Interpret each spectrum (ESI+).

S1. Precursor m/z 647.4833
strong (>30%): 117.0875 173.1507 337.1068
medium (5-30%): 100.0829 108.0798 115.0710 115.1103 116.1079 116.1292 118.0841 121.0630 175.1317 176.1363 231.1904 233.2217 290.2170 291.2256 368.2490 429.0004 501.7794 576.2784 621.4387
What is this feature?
Fragments with one fitting formula: 118.0841 C5H12NO2+, 116.1079 C6H14NO+. No confident formula. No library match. RT = 394 s

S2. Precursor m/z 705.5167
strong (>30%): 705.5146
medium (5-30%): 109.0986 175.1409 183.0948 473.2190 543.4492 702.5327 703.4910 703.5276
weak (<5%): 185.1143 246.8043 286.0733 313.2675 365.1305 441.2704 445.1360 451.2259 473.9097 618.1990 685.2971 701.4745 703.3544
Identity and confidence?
Ion formula probably C36H74NaO11+. Another ion of the same compound would help confirm this. RT = 337 s

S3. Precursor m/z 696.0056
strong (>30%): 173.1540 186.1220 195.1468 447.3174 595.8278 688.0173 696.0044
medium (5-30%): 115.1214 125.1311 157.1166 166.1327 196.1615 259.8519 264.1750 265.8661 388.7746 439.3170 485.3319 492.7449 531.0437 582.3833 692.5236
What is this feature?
Fragments with one fitting formula: 125.1311 C9H17+, 115.1214 C6H15N2+. No confident formula. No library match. RT = 407 s

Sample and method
Organism or sample type: Homo sapiens
Mass spectrometer: maXis
Study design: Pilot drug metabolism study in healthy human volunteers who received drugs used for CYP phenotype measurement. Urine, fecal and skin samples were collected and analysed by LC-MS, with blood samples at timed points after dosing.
Clinical group: healthy
Material: feces
Project: DrugMetabolism
